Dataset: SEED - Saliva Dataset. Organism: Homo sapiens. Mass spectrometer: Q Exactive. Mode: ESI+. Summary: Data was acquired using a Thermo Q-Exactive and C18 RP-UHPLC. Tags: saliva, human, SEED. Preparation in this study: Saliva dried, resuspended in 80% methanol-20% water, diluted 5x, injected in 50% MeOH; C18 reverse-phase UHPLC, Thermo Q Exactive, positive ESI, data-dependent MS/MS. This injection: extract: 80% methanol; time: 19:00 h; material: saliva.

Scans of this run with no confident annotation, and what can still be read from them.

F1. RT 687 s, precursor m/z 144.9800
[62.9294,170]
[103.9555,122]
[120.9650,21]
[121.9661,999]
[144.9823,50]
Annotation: Reads as inorganic or metal-containing ion. A better scan would help confirm this. Confidence 0.78.

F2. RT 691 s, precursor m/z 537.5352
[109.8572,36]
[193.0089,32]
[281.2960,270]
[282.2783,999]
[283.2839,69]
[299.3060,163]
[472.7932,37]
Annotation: Tentatively N-[2-(hexadecanoylamino)ethyl]hexadecanamide, CCCCCCCCCCCCCCCC(=O)NCCNC(=O)CCCCCCCCCCCCCCC or a related isomer (C34H68N2O2, [M+H]+). Likely class: Fatty Acyls. Confidence 0.68.
Structure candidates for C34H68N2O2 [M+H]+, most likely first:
- N-[2-(hexadecanoylamino)ethyl]hexadecanamide, CCCCCCCCCCCCCCCC(=O)NCCNC(=O)CCCCCCCCCCCCCCC 0.68
- something else 0.32
Peak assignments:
- m/z 281.2960 C18H37N2+
- m/z 282.2783 C18H36NO+
- m/z 299.3060 C18H39N2O+

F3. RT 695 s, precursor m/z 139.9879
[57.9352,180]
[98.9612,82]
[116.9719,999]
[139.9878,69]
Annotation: Reads as inorganic or metal-containing ion. Confidence 0.80.

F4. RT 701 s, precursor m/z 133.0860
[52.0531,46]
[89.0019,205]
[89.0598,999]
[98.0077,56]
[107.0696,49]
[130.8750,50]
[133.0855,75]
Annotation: [M+H]+ of C6H12O3, probably Paraldehyde, CC1OC(C)OC(C)O1. Confidence 0.71.
Structure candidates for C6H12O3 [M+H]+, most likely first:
- Paraldehyde, CC1OC(C)OC(C)O1 0.71
- 9-Crown-3, C1COCCOCCO1 0.08
- something else 0.21
Peak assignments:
- m/z 89.0598 C4H9O2+ loss of C2H4O
- m/z 107.0696 C4H11O3+ loss of C2H2
- m/z 133.0855 precursor

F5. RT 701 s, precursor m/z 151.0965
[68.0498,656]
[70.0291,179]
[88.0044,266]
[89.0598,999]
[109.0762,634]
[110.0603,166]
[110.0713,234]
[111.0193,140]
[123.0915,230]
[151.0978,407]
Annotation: By mass alone: 123.0915 C7H11N2+, 110.0713 C5H8N3+, 109.0762 C6H9N2+, 89.0598 C4H9O2+, 68.0498 C4H6N+. No confident formula. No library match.

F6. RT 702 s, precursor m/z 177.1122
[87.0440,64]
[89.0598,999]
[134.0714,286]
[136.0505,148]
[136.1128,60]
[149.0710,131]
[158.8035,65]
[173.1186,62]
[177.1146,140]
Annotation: Composition C8H17O4+; not identified further. A better scan would help confirm this. Confidence 0.95.
Peak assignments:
- m/z 87.0440 C4H7O2+ loss of C4H10O2
- m/z 89.0598 C4H9O2+ loss of C4H8O2

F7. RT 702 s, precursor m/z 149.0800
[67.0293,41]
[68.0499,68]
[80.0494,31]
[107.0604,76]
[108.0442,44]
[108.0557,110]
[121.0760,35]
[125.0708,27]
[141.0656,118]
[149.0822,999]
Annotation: By mass alone: 80.0494 C5H6N+, 68.0499 C4H6N+, 67.0293 C3H3N2+. No confident formula. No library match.

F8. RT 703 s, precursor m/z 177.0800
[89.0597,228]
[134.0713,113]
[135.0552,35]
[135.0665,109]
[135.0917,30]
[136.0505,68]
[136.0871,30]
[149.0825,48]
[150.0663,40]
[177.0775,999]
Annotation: Likely formula C8H8N4O ([M+H]+, ion C8H9N4O+). Confidence 0.85.
Peak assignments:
- m/z 134.0713 C7H8N3+ loss of HNCO
- m/z 135.0552 C7H7N2O+ loss of CH2N2
- m/z 135.0665 C6H7N4+ loss of C2H2O
- m/z 136.0505 C6H6N3O+ loss of C2H3N
- m/z 149.0825 C7H9N4+ loss of CO
- m/z 150.0663 C7H8N3O+ loss of HCN
- m/z 177.0775 precursor

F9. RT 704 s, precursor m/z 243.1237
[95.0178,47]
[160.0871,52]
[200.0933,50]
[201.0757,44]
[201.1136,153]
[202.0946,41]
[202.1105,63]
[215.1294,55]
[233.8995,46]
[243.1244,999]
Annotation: Ion formula probably C13H15N4O+. Another ion of the same compound would help confirm this. Confidence 0.83.
Peak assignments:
- m/z 160.0871 C9H10N3+ loss of C4H5NO
- m/z 201.1136 C11H13N4+ loss of C2H2O
- m/z 202.1105 C12H14N2O+•
- m/z 215.1294 C12H15N4+ loss of CO
- m/z 243.1244 precursor

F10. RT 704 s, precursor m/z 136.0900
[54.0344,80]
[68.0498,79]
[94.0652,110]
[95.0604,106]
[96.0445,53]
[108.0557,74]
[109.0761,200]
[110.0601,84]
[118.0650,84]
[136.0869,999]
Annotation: No confident formula. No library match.

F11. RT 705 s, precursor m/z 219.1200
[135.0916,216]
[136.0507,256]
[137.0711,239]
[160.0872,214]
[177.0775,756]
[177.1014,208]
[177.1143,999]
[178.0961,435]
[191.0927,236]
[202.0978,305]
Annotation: By mass alone: 137.0711 C7H9N2O+, 135.0916 C8H11N2+. No confident formula. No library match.

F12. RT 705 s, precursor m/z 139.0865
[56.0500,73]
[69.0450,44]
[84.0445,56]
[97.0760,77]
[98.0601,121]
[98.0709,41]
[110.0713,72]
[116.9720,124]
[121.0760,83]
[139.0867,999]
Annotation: Composition C7H11N2O+; not identified further. Confidence 0.91.
Peak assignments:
- m/z 56.0500 C3H6N+ loss of C4H5NO
- m/z 69.0450 C3H5N2+ loss of C4H6O
- m/z 84.0445 C4H6NO+ loss of C3H5N
- m/z 97.0760 C5H9N2+ loss of C2H2O
- m/z 98.0601 C5H8NO+ loss of C2H3N
- m/z 121.0760 C7H9N2+ loss of H2O
- m/z 139.0867 precursor

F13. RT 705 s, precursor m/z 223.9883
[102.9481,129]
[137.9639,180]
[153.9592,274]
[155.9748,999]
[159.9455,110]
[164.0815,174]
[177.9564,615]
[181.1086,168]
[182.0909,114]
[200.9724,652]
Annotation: Reads as inorganic or metal-containing ion. Confidence 0.80.

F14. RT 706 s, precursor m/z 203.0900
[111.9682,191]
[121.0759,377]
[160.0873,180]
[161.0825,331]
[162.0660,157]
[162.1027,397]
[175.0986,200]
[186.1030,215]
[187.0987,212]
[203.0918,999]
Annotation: Composition C8H12N4NaO+; not identified further. Another ion of the same compound would help confirm this.

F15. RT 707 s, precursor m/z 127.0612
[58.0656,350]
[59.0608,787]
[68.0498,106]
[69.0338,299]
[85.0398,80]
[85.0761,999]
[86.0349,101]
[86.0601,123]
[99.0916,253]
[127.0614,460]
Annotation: Likely formula C4H6N4O ([M+H]+, ion C4H7N4O+).
